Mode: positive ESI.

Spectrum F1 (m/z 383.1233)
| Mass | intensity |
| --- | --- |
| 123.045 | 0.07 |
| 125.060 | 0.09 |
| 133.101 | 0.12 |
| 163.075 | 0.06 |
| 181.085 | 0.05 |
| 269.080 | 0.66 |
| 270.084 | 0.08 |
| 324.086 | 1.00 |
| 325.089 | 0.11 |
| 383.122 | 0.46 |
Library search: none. Candidate ion formulas, none certain: C20H19N2O6+ (score 0.26, explains 74%). Low-mass fragments fit 133.101 C10H13+, 125.060 C7H9O2+. RT 4.2 min.

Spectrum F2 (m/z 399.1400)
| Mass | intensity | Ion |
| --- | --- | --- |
| 125.059 | 0.13 | C7H9O2+ |
| 139.075 | 0.07 | C8H11O2+ |
| 163.075 | 0.04 | C10H11O2+ |
| 181.085 | 0.07 | C10H13O3+ |
| 203.067 | 0.11 | C10H12NaO3+ (loss of C10H12O4) |
| 219.062 | 0.27 | C10H12NaO4+ (loss of C10H12O3) |
| 221.078 | 0.07 | C10H14NaO4+ (loss of C10H10O3) |
| 337.158 | 0.04 |  |
| 339.105 | 0.06 |  |
| 399.140 | 1.00 | C20H24NaO7+ precursor |
Likely formula C20H24O7 ([M+Na]+, ion C20H24NaO7+). RT 4.3 min.

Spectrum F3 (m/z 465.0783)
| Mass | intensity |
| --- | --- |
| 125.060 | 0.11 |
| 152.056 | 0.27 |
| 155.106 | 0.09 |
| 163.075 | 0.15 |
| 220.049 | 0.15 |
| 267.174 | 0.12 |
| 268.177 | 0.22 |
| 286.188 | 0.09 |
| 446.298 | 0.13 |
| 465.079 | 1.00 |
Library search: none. Formula: undetermined. Low-mass fragments fit 155.106 C9H15O2+, 125.060 C7H9O2+. RT 4.3 min.

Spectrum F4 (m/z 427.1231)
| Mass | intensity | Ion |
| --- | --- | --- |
| 57.034 | 0.14 | C3H5O+ |
| 93.070 | 0.08 | C7H9+ |
| 121.065 | 0.06 | C8H9O+ |
| 125.059 | 1.00 | C7H9O2+ |
| 139.075 | 0.43 | C8H11O2+ |
| 153.054 | 0.14 | C8H9O3+ |
| 163.075 | 0.28 | C10H11O2+ |
| 181.085 | 0.53 | C10H13O3+ |
| 182.093 | 0.08 |  |
| 247.045 | 0.08 | C10H15O3S2+ (loss of C10H12O3) |
Ion formula probably C20H27O6S2+. This ion alone may not settle the call. RT 4.3 min.

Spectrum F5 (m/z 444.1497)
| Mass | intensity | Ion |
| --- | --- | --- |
| 57.034 | 0.12 | C3H5O+ |
| 93.070 | 0.06 | C7H9+ |
| 125.059 | 1.00 | C7H9O2+ |
| 139.075 | 0.44 | C8H11O2+ |
| 153.054 | 0.11 | C8H9O3+ |
| 163.075 | 0.29 | C10H11O2+ |
| 181.085 | 0.92 | C10H13O3+ |
| 182.092 | 0.10 |  |
| 247.045 | 0.13 | C10H15O3S2+ (loss of C10H15NO3) |
| 427.123 | 0.21 | C20H27O6S2+ (loss of NH3) |
Ion formula probably C20H30NO6S2+. This ion alone may not settle the call. RT 4.3 min.

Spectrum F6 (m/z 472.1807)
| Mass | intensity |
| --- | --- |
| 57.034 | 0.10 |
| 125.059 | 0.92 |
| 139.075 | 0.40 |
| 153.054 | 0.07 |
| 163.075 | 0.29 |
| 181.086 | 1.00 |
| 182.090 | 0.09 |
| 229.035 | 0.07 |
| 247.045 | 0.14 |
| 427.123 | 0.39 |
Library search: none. Formula: undetermined. Losses from the precursor: C2H7N to 427.123. Low-mass fragments fit 153.054 C8H9O3+, 139.075 C8H11O2+, 125.059 C7H9O2+, 57.034 C3H5O+. RT 4.3 min.

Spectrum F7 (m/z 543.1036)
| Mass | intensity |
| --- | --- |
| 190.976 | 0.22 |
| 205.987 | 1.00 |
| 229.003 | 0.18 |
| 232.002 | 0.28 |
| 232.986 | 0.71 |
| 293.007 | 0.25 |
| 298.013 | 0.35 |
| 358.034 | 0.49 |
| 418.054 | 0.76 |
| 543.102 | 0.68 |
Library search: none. Formula: undetermined. RT 4.3 min.

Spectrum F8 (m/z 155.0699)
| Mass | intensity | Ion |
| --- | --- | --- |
| 67.054 | 0.15 | C5H7+ (loss of C3H4O3) |
| 81.070 | 0.15 | C6H9+ (loss of C2H2O3) |
| 83.085 | 0.13 | C6H11+ (loss of C2O3) |
| 95.085 | 0.20 |  |
| 109.065 | 0.11 | C7H9O+ (loss of CH2O2) |
| 109.101 | 0.23 |  |
| 127.039 | 0.11 | C6H7O3+ (loss of C2H4) |
| 137.023 | 0.17 |  |
| 137.059 | 0.15 | C8H9O2+ (loss of H2O) |
| 155.070 | 1.00 | C8H11O3+ precursor |
The ion is C8H11O3+. RT 4.3 min.

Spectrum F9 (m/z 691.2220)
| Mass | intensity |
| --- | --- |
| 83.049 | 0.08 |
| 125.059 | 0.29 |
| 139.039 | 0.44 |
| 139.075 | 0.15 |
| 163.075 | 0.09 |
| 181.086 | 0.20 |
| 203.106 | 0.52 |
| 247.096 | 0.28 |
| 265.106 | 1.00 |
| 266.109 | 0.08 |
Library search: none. Candidate ion formulas, none certain: C33H39O16+ (score 0.88, explains 95%). The first would be C33H38O16 as [M+H]+. Assuming C33H39O16+: peaks explained: 265.106 C14H17O5+, 247.096 C14H15O4+, 203.106 C13H15O2+, 181.086 C10H13O3+, 163.075 C10H11O2+, 139.075 C8H11O2+, 139.039 C7H7O3+, 125.059 C7H9O2+, 83.049 C5H7O+. RT 4.3 min.

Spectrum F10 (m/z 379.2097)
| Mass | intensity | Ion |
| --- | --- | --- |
| 123.044 | 0.85 | C7H7O2+ |
| 163.075 | 0.49 | C10H11O2+ |
| 183.101 | 0.70 | C10H15O3+ (loss of C11H16O3) |
| 197.080 | 0.57 | C10H13O4+ (loss of C11H18O2) |
| 198.112 | 0.54 |  |
| 205.046 | 0.43 |  |
| 325.179 | 0.50 | C21H25O3+ (loss of 3 H2O) |
| 338.098 | 0.72 |  |
| 343.189 | 1.00 | C21H27O4+ (loss of 2 H2O) |
| 361.202 | 0.50 |  |
Ion formula probably C21H31O6+. RT 4.3 min.

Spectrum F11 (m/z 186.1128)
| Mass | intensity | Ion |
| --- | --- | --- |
| 57.070 | 1.00 | C4H9+ (loss of C5H7NO3) |
| 81.070 | 0.42 | C6H9+ (loss of C3H7NO3) |
| 85.028 | 0.49 | C4H5O2+ (loss of C5H11NO) |
| 93.070 | 0.52 | C7H9+ (loss of C2H7NO3) |
| 102.055 | 0.87 | C4H8NO2+ (loss of C5H8O) |
| 102.091 | 0.89 | C5H12NO+ (loss of C4H4O2) |
| 125.049 | 0.34 |  |
| 125.096 | 0.43 | C8H13O+ (loss of CH3NO2) |
| 139.111 | 0.59 |  |
| 186.109 | 0.82 |  |
Likely formula C9H15NO3 ([M+H]+, ion C9H16NO3+). RT 4.3 min.
Candidates for C9H15NO3 [M+H]+, with the chance of each: CC(=O)CC(=O)NC(=O)CC(C)C (in silico), p=7% | 2-methyl-N-(3-oxobutanoyl)butanamide, CCC(C)C(=O)NC(=O)CC(C)=O, p=6% | N-(3-oxobutanoyl)pentanamide, CCCCC(=O)NC(=O)CC(C)=O, p=4% | other, p=83%

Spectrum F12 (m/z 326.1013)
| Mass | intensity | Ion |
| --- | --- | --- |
| 86.096 | 0.13 |  |
| 91.054 | 0.08 | C7H7+ |
| 95.085 | 0.04 |  |
| 117.070 | 0.07 | C9H9+ |
| 145.064 | 0.09 | C10H9O+ (loss of C8H7NO4) |
| 146.009 | 0.22 | C4H4NO5+ (loss of C14H12) |
| 150.091 | 0.18 |  |
| 173.059 | 1.00 | C11H9O2+ (loss of C7H7NO3) |
| 174.063 | 0.05 |  |
| 291.041 | 0.05 |  |
[M+H]+ of C18H15NO5; best candidate, uncertain: Avenanthramide O, O=C(C=CC=Cc1ccc(O)cc1)Nc1ccc(O)cc1C(=O)O. RT 4.3 min.
Candidates for C18H15NO5 [M+H]+, with the chance of each: Avenanthramide O, O=C(C=CC=Cc1ccc(O)cc1)Nc1ccc(O)cc1C(=O)O, p=63% | other, p=37%

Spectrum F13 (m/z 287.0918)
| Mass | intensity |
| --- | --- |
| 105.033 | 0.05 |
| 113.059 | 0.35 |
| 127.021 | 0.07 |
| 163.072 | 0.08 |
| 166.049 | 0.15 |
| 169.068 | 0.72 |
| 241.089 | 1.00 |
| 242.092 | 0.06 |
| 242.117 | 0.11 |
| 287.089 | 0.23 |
Ion formula probably C16H15O5+. This scan alone may not settle the call. RT 4.4 min.

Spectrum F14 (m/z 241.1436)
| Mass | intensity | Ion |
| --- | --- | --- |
| 95.085 | 0.18 | C7H11+ (loss of C6H10O4) |
| 121.101 | 0.21 | C9H13+ (loss of C4H8O4) |
| 123.044 | 0.30 | C7H7O2+ (loss of C6H14O2) |
| 135.080 | 0.16 | C9H11O+ (loss of C4H10O3) |
| 149.096 | 0.23 | C10H13O+ (loss of C3H8O3) |
| 163.075 | 0.26 | C10H11O2+ (loss of C3H10O2) |
| 165.091 | 0.34 | C10H13O2+ (loss of C3H8O2) |
| 169.068 | 0.76 |  |
| 198.112 | 0.23 |  |
| 199.115 | 1.00 |  |
Ion formula probably C13H21O4+. This scan alone may not settle the call. RT 4.4 min.

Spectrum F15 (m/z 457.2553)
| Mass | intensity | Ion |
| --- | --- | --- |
| 71.049 | 0.11 | C4H7O+ |
| 125.059 | 0.21 | C7H9O2+ |
| 139.075 | 0.11 | C8H11O2+ |
| 163.075 | 0.10 | C10H11O2+ |
| 181.085 | 0.43 | C10H13O3+ |
| 191.067 | 0.24 | C9H12NaO3+ |
| 192.075 | 0.10 |  |
| 209.080 | 0.07 | C11H13O4+ |
| 301.140 | 0.06 | C16H22NaO4+ (loss of C9H16O2) |
| 457.253 | 1.00 | C25H38NaO6+ precursor |
Likely formula C25H38O6 ([M+Na]+, ion C25H38NaO6+). This scan alone may not settle the call. RT 4.4 min.

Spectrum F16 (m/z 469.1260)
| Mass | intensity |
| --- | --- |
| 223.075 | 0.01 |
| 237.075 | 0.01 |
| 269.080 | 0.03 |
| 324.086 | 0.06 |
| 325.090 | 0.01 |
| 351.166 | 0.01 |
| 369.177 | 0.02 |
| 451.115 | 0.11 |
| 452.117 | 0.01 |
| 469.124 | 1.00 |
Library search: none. Candidate ion formulas, none certain: C20H25N2O9S+ (score 0.85, explains 83%). The first would be C20H24N2O9S as [M+H]+. Assuming C20H25N2O9S+: assigned ions: 451.115 C20H23N2O8S+, 324.086 C18H14NO5+, 237.075 C12H13O5+. Losses from the precursor: H2O to 451.115. RT 4.4 min.

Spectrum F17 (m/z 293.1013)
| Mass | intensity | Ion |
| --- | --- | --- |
| 81.070 | 0.11 | C6H9+ |
| 95.085 | 0.18 | C7H11+ (loss of C8H6O6) |
| 109.101 | 0.11 | C8H13+ (loss of C7H4O6) |
| 155.106 | 0.10 |  |
| 229.085 | 0.25 | C14H13O3+ (loss of CH2O2 + H2O) |
| 251.127 | 0.17 |  |
| 257.080 | 1.00 | C15H13O4+ (loss of 2 H2O) |
| 258.084 | 0.09 |  |
| 275.091 | 0.33 | C15H15O5+ (loss of H2O) |
| 275.200 | 0.21 |  |
[M+H]+ of C15H16O6; a weak lead is Altenuene, COc1cc(O)c2c(c1)C1=CC(O)C(O)CC1(C)OC2=O or something close to it. RT 4.4 min.
Candidates for C15H16O6 [M+H]+, with the chance of each: Altenuene, COc1cc(O)c2c(c1)C1=CC(O)C(O)CC1(C)OC2=O, p=47% | other, p=53%

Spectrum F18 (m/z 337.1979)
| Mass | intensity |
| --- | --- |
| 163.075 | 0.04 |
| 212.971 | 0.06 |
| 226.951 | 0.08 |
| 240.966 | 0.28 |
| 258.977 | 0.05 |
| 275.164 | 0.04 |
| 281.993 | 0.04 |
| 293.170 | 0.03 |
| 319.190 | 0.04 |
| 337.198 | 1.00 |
Ion formula probably C15H25N6O3+. This scan alone may not settle the call. RT 4.4 min.

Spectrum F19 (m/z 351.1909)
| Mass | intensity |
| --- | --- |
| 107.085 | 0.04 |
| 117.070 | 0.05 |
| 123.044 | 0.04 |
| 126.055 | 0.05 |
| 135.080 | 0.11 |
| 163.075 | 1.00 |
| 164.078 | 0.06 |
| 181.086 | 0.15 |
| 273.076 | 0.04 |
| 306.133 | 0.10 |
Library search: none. Candidate ion formulas, none certain: C18H27N2O5+ (score 0.21, explains 89%). Losses from the precursor: C2H7N to 306.133. Low-mass fragments fit 135.080 C9H11O+, 126.055 C6H8NO2+, 117.070 C9H9+. RT 4.4 min.

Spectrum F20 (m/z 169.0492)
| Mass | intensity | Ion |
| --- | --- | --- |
| 79.054 | 0.18 | C6H7+ (loss of C2H2O4) |
| 81.070 | 0.19 | C6H9+ (loss of C2O4) |
| 85.065 | 0.13 | C5H9O+ (loss of C3O3) |
| 107.085 | 0.12 |  |
| 109.101 | 0.39 |  |
| 123.044 | 0.32 | C7H7O2+ (loss of CH2O2) |
| 133.101 | 0.12 |  |
| 141.127 | 0.24 |  |
| 151.039 | 0.11 | C8H7O3+ (loss of H2O) |
| 169.049 | 1.00 | C8H9O4+ precursor |
Likely formula C8H8O4 ([M+H]+, ion C8H9O4+). RT 4.4 min.
Candidates for C8H8O4 [M+H]+, with the chance of each: Norcantharidin, O=C1OC(=O)C2C3CCC(O3)C12, p=13% | other, p=87%

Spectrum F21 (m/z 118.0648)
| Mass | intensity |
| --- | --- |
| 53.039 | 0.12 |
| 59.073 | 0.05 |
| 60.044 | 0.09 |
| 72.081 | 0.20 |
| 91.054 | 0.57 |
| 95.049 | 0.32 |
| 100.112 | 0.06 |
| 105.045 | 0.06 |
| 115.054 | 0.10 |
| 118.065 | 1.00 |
The ion is C8H8N+. RT 4.4 min.

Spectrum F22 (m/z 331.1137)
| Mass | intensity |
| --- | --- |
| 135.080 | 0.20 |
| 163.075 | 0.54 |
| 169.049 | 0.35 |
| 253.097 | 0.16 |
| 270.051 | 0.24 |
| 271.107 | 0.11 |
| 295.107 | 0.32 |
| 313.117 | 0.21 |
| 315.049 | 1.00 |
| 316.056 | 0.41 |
The ion is C16H20NaO6+. This ion alone may not settle the call. RT 4.4 min.

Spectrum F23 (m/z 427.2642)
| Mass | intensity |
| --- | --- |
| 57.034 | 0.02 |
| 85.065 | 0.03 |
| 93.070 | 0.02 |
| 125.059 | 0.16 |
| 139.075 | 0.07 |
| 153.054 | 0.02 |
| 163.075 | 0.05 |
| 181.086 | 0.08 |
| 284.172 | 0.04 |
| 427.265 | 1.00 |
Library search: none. Formula: undetermined. Low-mass fragments fit 153.054 C8H9O3+, 139.075 C8H11O2+, 125.059 C7H9O2+, 93.070 C7H9+, 85.065 C5H9O+, 57.034 C3H5O+. RT 4.4 min.

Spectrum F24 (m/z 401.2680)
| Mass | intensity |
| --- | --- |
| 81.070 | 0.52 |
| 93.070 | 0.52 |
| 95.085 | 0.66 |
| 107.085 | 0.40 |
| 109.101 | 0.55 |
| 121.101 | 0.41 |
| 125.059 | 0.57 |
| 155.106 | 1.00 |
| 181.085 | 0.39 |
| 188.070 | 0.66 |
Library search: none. Formula: undetermined. Low-mass fragments fit 155.106 C9H15O2+, 125.059 C7H9O2+, 121.101 C9H13+, 109.101 C8H13+, 107.085 C8H11+, 95.085 C7H11+, 93.070 C7H9+, 81.070 C6H9+. RT 4.5 min.

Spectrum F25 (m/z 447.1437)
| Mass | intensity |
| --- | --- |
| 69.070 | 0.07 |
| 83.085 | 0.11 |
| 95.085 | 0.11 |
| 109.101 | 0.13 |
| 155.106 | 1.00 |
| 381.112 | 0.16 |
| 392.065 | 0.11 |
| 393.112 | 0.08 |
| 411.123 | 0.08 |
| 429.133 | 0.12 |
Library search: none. Candidate ion formulas, none certain: C27H19N4O3+ (score 0.48, explains 84%); C26H23O7+ (score 0.40, explains 84%). Losses from the precursor: H2O to 429.133. Low-mass fragments fit 155.106 C9H15O2+, 109.101 C8H13+, 95.085 C7H11+, 83.085 C6H11+, 69.070 C5H9+. RT 4.5 min.

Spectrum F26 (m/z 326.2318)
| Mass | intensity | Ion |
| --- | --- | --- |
| 79.054 | 0.07 | C6H7+ |
| 81.070 | 0.07 | C6H9+ |
| 93.070 | 0.07 | C7H9+ |
| 107.085 | 0.08 | C8H11+ |
| 121.101 | 0.13 | C9H13+ |
| 149.132 | 1.00 | C11H17+ (loss of C7H15NO4) |
| 150.136 | 0.06 |  |
| 168.101 | 0.12 | C9H14NO2+ (loss of C9H18O2) |
| 173.059 | 0.07 | C11H9O2+ (loss of C7H23NO2) |
| 195.138 | 0.24 | C12H19O2+ (loss of C6H13NO2) |
Likely formula C18H31NO4 ([M+H]+, ion C18H32NO4+). RT 4.5 min.
Candidates for C18H31NO4 [M+H]+, with the chance of each: N-<9,10-dihydrojasmonoyl>-(S)-isoleucine, CCCCCC1C(=O)CCC1CC(=O)NC(C(=O)O)C(C)CC, p=19% | other, p=81%

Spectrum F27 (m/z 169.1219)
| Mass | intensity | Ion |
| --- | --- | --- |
| 79.054 | 0.46 | C6H7+ (loss of C4H10O2) |
| 81.070 | 0.50 | C6H9+ (loss of C4H8O2) |
| 85.065 | 0.31 | C5H9O+ (loss of C5H8O) |
| 107.085 | 0.36 | C8H11+ (loss of C2H6O2) |
| 109.101 | 1.00 | C8H13+ (loss of C2H4O2) |
| 123.044 | 0.74 |  |
| 133.101 | 0.54 | C10H13+ (loss of 2 H2O) |
| 141.127 | 0.52 | C9H17O+ (loss of CO) |
| 151.039 | 0.29 |  |
| 151.111 | 0.38 | C10H15O+ (loss of H2O) |
Likely formula C10H16O2 ([M+H]+, ion C10H17O2+). RT 4.5 min.

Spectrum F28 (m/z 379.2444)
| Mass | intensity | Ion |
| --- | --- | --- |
| 119.088 | 0.02 |  |
| 185.042 | 0.03 | C6H10NaO5+ (loss of C14H26) |
| 221.153 | 0.02 | C14H21O2+ (loss of C6H15NaO3) |
| 294.109 | 0.02 |  |
| 333.027 | 0.06 |  |
| 343.189 | 0.02 |  |
| 349.234 | 0.08 | C19H34NaO4+ (loss of CH2O) |
| 361.235 | 0.16 | C20H34NaO4+ (loss of H2O) |
| 362.238 | 0.02 |  |
| 379.245 | 1.00 | C20H36NaO5+ precursor |
Likely formula C20H36O5 ([M+Na]+, ion C20H36NaO5+). This scan alone may not settle the call. RT 4.5 min.

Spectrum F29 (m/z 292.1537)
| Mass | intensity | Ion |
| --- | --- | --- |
| 83.085 | 0.14 | C6H11+ |
| 95.085 | 0.18 | C7H11+ (loss of C9H11NO4) |
| 109.101 | 0.17 | C8H13+ (loss of C8H9NO4) |
| 120.044 | 0.12 | C7H6NO+ (loss of C9H16O3) |
| 137.096 | 0.06 | C9H13O+ (loss of C7H9NO3) |
| 155.106 | 1.00 | C9H15O2+ (loss of C7H7NO2) |
| 167.070 | 0.08 | C9H11O3+ (loss of C7H11NO) |
| 229.086 | 0.06 | C14H13O3+ (loss of C2H9NO) |
| 257.080 | 0.25 |  |
| 275.091 | 0.08 |  |
Likely formula C16H21NO4 ([M+H]+, ion C16H22NO4+). RT 4.5 min.

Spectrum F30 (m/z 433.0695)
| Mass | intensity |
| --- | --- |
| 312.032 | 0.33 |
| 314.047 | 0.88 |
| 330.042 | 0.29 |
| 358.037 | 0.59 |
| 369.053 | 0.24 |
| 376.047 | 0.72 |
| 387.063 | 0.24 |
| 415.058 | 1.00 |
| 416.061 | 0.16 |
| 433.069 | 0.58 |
Likely iron adduct ion: FeC18H21N2O7+. RT 4.5 min.

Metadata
Organism: Alternaria
Mass spectrometer: Q Exactive
Extract: ethyl acetate
Time: 3 weeks
Method: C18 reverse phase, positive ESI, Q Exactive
Material: fungal culture extract
Dataset: Chemical and Genetic Fungal Diversity
